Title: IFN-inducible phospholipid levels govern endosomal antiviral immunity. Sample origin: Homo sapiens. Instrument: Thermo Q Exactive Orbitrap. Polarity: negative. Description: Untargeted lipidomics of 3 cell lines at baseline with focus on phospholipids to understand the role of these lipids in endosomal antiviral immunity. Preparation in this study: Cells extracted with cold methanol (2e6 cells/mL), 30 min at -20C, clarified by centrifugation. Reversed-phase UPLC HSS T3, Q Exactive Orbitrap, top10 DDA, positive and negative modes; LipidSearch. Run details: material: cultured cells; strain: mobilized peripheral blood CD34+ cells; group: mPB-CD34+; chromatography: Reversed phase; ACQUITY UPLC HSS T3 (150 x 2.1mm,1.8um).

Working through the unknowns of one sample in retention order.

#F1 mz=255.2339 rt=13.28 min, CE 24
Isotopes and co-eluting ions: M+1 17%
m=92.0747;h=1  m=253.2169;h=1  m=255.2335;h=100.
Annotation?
Ion formula probably C16H31O2-. May be an in-source fragment.

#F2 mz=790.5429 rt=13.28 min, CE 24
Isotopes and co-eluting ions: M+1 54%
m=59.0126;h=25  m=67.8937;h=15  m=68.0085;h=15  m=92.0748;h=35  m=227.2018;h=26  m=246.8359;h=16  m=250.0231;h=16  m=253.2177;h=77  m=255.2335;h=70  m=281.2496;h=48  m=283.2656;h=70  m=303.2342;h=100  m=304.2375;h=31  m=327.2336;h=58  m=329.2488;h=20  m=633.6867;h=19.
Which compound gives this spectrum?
Probably PE 40:6, C45H78NO8P, as [M-H]-. Confidence 0.71.
Peak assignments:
  227.2018 C14H27O2-
  253.2177 C16H29O2-
  255.2335 C16H31O2-
  281.2496 C18H33O2-
  327.2336 C22H31O2-
  329.2488 C22H33O2-

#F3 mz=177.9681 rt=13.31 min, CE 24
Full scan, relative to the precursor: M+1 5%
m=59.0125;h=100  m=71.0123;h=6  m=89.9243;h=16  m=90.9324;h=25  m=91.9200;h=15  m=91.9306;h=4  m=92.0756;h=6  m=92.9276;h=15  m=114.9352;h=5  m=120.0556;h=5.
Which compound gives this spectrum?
Likely inorganic or metal-containing ion. Confidence 0.80.

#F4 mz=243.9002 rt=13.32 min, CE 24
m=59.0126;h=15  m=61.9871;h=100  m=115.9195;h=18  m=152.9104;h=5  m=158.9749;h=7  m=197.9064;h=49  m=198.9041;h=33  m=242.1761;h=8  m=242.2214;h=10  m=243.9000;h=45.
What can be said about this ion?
Likely inorganic or metal-containing ion. Confidence 0.80.

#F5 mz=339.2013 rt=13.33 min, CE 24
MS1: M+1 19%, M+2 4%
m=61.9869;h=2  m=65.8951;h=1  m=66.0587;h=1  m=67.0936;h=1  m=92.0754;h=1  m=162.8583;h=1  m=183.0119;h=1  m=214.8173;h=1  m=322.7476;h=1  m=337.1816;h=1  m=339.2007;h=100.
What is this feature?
Ion formula probably C19H31O3S-. This scan alone may not settle the call.

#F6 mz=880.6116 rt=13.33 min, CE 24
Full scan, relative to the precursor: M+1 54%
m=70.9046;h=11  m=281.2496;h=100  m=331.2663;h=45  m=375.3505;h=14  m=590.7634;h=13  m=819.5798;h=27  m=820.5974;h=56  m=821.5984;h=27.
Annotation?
Ion C49H87NO10P-, likely [M+HCOO]- of C48H86NO8P; structure open.

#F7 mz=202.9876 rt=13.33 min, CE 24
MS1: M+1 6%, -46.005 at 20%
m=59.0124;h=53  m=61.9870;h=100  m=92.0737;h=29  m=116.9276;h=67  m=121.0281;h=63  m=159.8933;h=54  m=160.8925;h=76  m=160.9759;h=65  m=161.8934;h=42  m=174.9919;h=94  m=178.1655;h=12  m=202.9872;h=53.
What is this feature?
Likely inorganic or metal-containing ion. This scan alone may not settle the call. Confidence 0.78.

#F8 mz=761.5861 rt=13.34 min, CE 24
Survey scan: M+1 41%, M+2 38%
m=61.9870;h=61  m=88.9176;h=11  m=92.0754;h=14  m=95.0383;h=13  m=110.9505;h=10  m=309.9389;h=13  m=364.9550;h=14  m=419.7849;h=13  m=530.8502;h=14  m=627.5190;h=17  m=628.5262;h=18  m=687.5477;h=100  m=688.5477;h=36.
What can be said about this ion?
Ion formula probably C41H82N2O8P-.

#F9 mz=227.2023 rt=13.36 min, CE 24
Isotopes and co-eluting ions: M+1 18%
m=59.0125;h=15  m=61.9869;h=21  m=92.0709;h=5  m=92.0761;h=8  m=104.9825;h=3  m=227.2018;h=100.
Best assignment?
Ion formula probably C14H27O2-. May be an in-source fragment.

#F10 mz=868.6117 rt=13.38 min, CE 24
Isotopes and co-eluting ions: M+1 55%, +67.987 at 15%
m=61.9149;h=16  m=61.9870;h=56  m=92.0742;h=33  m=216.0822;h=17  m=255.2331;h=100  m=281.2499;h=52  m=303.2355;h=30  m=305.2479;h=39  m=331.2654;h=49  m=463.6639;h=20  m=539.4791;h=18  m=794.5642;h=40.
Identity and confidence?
Ion formula probably C48H87NO10P-. This scan alone may not settle the call.

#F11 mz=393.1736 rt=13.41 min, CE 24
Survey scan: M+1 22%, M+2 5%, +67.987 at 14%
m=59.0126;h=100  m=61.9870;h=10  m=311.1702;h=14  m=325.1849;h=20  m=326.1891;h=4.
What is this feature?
Ion formula probably C19H30NaO5S-. This ion alone may not settle the call.

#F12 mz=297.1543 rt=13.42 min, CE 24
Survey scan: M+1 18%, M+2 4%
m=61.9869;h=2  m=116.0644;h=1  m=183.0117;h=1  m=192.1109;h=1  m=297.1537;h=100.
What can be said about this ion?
Ion formula C16H25O3S-; adduct and structure open. This scan alone may not settle the call.

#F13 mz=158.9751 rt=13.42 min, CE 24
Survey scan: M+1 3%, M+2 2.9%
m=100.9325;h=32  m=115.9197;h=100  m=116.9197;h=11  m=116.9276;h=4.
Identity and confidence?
Likely inorganic or metal-containing ion. Confidence 0.80.

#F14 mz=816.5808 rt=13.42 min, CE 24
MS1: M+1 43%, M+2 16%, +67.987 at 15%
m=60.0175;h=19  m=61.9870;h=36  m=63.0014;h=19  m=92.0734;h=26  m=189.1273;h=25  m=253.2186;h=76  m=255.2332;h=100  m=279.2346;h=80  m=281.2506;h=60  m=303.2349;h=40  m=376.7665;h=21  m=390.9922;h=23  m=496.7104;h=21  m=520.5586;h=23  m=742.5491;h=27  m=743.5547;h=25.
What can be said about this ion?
Ion formula C44H83NO10P-; adduct and structure open.

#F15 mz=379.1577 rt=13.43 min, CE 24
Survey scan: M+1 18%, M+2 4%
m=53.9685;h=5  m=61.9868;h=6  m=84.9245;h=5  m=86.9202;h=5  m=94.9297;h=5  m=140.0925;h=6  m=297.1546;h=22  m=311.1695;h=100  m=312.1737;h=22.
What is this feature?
Ion formula probably C18H28NaO5S-. This ion alone may not settle the call. Confidence 0.68.
Peak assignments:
  311.1695 C17H27O3S- loss of CHNaO2

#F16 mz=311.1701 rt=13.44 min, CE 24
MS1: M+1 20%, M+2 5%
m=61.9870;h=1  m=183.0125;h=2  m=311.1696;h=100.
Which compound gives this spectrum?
Ion formula probably C17H27O3S-. This scan alone may not settle the call. Confidence 0.79.
Peak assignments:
  183.0125 C8H7O3S-
  311.1696 precursor

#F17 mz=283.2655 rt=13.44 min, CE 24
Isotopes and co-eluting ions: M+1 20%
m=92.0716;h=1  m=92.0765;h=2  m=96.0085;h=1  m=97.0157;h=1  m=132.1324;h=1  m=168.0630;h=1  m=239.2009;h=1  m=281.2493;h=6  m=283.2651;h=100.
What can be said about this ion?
Ion formula C18H35O2-; adduct and structure open. May be an in-source fragment.

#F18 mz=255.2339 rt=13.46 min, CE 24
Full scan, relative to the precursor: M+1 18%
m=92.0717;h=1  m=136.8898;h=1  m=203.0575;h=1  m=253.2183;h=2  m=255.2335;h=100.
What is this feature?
Ion formula probably C16H31O2-. May be an in-source fragment.

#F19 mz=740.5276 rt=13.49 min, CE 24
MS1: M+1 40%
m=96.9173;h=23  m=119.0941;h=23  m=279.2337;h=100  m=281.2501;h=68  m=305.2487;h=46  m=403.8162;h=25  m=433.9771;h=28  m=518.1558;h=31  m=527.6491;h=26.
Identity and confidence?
Ion C41H75NO8P-, likely [M-H]- of C41H76NO8P; structure open.
